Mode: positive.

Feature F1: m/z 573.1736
DOMINANT [50-100%] | 313.2724
INTERMEDIATE [15-50%] | 314.2756, 155.0102, 95.0854 [C7H11+], 89.0596 [C4H9O2+], 71.0857 [C5H11+], 57.0703 [C4H9+]
MINOR [0-15%] | 573.1722 [C30H30NaO10+ precursor], 227.1272, 133.0859 [C6H13O3+], 125.0960, 109.1011 [C8H13+], 85.1011 [C6H13+], 81.0698 [C6H9+]
Interpretation: Likely formula C30H30O10 ([M+Na]+, ion C30H30NaO10+). Another ion of the same compound would help confirm this. tR 312 s.

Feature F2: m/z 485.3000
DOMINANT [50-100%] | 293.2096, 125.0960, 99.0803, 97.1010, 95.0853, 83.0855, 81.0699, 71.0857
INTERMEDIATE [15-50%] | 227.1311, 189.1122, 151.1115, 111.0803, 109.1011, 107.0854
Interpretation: Small ions: 109.1011 C8H13+, 107.0854 C8H11+, 97.1010 C7H13+, 95.0853 C7H11+, 83.0855 C6H11+, 81.0699 C6H9+, 71.0857 C5H11+. Tentative formulas, best first: C28H41N2O5+ (score 0.11, explains 96%). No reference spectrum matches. tR 312 s.

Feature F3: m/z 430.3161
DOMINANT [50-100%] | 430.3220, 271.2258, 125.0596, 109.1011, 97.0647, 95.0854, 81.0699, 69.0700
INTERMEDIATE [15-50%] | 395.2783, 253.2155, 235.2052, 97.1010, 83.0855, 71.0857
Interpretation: Precursor loses H2O + NH3 to 395.2783. Tentative formulas, best first: C23H44NO6+ (score 0.53, explains 100%). Under C23H44NO6+: peaks explained: 395.2783 C23H39O5+, 271.2258 C16H31O3+, 253.2155 C16H29O2+, 235.2052 C16H27O+, 125.0596 C7H9O2+, 109.1011 C8H13+, 97.1010 C7H13+, 97.0647 C6H9O+, 95.0854 C7H11+, 83.0855 C6H11+, 81.0699 C6H9+, 71.0857 C5H11+, 69.0700 C5H9+. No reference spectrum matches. tR 318 s.

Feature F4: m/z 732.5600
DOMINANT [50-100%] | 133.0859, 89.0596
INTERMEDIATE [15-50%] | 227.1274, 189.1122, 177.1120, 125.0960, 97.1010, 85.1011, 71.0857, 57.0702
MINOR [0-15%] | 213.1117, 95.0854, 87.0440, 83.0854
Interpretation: Small ions: 97.1010 C7H13+, 95.0854 C7H11+, 89.0596 C4H9O2+, 87.0440 C4H7O2+, 85.1011 C6H13+, 83.0854 C6H11+, 71.0857 C5H11+, 57.0702 C4H9+. Commonly read as 89.0596 (polyethylene glycol unit), though other structures fit. Tentative formulas, best first: C40H78NO10+ (score 0.26, explains 96%). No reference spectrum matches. tR 319 s.

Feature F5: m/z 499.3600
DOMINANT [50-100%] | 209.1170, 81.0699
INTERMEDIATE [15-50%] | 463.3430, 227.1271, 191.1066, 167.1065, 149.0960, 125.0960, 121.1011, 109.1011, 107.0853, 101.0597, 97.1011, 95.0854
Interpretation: Small ions: 109.1011 C8H13+, 107.0853 C8H11+, 97.1011 C7H13+, 95.0854 C7H11+, 81.0699 C6H9+. Tentative formulas, best first: C28H51O7+ (score 0.26, explains 100%). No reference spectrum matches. tR 319 s.

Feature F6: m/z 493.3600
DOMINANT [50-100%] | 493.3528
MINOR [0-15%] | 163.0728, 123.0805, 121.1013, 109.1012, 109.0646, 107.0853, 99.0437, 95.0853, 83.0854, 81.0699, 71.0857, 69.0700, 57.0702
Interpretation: Small ions: 109.1012 C8H13+, 107.0853 C8H11+, 83.0854 C6H11+, 81.0699 C6H9+, 71.0857 C5H11+, 69.0700 C5H9+, 57.0702 C4H9+. No confident formula. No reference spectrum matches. tR 332 s.

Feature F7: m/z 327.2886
DOMINANT [50-100%] | 109.1011 [C8H13+], 97.1011 [C7H13+], 95.0854 [C7H11+], 83.0855 [C6H11+], 81.0699 [C6H9+], 71.0857 [C5H11+], 69.0701 [C5H9+], 57.0703 [C4H9+]
INTERMEDIATE [15-50%] | 282.2782, 121.1012, 111.1167 [C8H15+], 85.1011 [C6H13+], 67.0544 [C5H7+], 55.0546 [C4H7+]
Interpretation: Likely formula C20H38O3 ([M+H]+, ion C20H39O3+). tR 333 s.
Chance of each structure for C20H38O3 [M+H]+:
  ethyl 8-(3-octyloxiran-2-yl)octanoate, CCCCCCCCC1OC1CCCCCCCC(=O)OCC (0.15)
  other (0.85)

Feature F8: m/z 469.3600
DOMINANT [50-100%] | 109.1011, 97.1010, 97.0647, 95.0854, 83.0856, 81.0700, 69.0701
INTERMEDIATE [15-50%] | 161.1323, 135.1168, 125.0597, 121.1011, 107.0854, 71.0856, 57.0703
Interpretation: Small ions: 161.1323 C12H17+, 135.1168 C10H15+, 109.1011 C8H13+, 107.0854 C8H11+, 97.1010 C7H13+, 95.0854 C7H11+, 83.0856 C6H11+, 81.0700 C6H9+, 71.0856 C5H11+, 69.0701 C5H9+, 57.0703 C4H9+. Tentative formulas, best first: C26H49N2O5+ (score 0.28, explains 100%). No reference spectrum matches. tR 337 s.

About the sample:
Species: Homo sapiens
Instrument: Q Exactive
Preparation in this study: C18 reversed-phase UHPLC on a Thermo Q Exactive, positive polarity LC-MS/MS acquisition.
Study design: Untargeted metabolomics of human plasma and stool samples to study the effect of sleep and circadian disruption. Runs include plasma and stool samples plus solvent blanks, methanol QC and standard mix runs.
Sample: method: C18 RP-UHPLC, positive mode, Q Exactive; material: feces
Project: ONR HumanStudy
Tags: Sleep
